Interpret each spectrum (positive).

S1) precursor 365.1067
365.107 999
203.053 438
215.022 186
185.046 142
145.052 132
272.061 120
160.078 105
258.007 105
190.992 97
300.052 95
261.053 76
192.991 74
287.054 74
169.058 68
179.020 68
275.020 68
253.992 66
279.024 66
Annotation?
Best ion formula, uncertain: C12H22NaO11+. A better scan would help confirm this. RT 0.4 min.

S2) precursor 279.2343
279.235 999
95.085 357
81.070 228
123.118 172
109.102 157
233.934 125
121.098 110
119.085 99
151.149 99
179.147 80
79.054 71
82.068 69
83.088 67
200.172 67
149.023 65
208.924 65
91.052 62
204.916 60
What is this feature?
By mass alone: 151.149 C11H19+, 123.118 C9H15+, 109.102 C8H13+, 81.070 C6H9+. Formula: undetermined. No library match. RT 8.9 min.

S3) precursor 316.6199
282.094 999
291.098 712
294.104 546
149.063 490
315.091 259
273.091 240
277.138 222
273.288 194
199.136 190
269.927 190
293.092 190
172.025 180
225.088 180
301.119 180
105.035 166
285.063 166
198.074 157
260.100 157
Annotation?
Formula: undetermined. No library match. RT 4.8 min.

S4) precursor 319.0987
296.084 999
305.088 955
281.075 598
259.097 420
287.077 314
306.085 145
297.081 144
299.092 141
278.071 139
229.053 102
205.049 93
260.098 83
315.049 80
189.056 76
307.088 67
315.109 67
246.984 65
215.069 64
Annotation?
Mass differences fit HF to 299.092. Formula: undetermined. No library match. RT 6.1 min.

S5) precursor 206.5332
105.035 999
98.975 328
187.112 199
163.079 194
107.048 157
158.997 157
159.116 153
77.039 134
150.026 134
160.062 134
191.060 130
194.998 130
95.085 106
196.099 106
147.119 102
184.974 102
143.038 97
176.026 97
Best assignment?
Formula: undetermined. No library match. RT 1.6 min.

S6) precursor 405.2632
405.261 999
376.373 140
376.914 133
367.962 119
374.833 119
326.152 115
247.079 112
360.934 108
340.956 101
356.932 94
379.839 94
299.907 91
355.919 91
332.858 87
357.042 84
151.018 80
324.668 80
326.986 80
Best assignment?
Best ion formula, uncertain: C22H38NaO5+. This ion alone may not settle the call. RT 7.5 min.

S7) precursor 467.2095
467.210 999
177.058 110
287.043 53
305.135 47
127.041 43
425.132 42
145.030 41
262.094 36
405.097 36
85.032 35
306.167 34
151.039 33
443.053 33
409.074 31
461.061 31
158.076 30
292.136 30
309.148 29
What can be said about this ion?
Best ion formula, uncertain: C18H36NaO12+. This ion alone may not settle the call. RT 1.6 min.

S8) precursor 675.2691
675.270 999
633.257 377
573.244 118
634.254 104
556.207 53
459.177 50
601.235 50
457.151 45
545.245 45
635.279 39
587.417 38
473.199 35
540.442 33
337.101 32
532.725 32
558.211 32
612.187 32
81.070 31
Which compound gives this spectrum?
Mass differences fit C2H2O to 633.257. By mass alone: 81.070 C6H9+. Formula: undetermined. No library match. RT 5.5 min.

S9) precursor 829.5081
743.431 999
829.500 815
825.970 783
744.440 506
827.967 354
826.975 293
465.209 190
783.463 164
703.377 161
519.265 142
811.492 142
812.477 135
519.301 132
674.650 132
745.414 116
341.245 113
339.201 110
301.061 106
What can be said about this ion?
Mass differences fit NH3 to 812.477, H2O to 811.492, C2H6O to 783.463. Formula: undetermined. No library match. RT 10.5 min.

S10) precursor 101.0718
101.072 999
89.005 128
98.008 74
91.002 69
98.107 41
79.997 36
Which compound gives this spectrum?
Best ion formula, uncertain: C4H9N2O+. A better scan would help confirm this. RT 12.3 min.

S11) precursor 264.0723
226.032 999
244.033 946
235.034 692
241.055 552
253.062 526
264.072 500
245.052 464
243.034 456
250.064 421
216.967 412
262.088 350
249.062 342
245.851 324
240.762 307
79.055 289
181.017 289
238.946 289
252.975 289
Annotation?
Formula: undetermined. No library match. RT 6.0 min.

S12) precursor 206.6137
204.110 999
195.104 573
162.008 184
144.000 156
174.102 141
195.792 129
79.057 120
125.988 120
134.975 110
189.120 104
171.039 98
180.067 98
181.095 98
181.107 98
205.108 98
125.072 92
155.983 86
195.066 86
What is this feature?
Formula: undetermined. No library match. RT 9.1 min.

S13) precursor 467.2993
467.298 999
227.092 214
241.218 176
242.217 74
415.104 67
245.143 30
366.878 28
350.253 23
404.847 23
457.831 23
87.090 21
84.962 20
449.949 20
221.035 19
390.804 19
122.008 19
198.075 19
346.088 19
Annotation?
Best ion formula, uncertain: C26H43O7+. RT 9.3 min.

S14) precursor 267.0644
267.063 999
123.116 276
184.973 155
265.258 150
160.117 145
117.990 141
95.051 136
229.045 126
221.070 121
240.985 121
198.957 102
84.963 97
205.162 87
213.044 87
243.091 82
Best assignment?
Best ion formula, uncertain: C14H12NaO4+. This ion alone may not settle the call. Much of the strong signal is not assigned to this ion. RT 3.9 min.

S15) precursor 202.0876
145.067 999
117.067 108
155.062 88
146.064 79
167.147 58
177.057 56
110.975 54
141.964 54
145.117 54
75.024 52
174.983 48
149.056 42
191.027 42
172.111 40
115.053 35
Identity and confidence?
Ion formula C12H12NO2+; adduct and structure open. A better scan would help confirm this. Much of the strong signal is not assigned to this ion. RT 4.1 min.

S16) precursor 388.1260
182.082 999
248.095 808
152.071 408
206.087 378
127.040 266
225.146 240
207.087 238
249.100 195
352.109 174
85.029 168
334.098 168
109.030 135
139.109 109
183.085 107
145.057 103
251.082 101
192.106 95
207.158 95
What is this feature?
By mass alone: 152.071 C8H10NO2+, 85.029 C4H5O2+. Formula: undetermined. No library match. RT 2.1 min.

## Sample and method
Organism: Citrus sinensis
MS platform: maXis 4G
Preparation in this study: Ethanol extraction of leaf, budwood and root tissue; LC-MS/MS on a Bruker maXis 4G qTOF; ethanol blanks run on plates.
Health: Survivor
Extract: ethanol
Genotype: rootstock Swingle
Disease rating: 1
Setting: orchard grove
Strain: Hamlin scion
Material: Leaf
Data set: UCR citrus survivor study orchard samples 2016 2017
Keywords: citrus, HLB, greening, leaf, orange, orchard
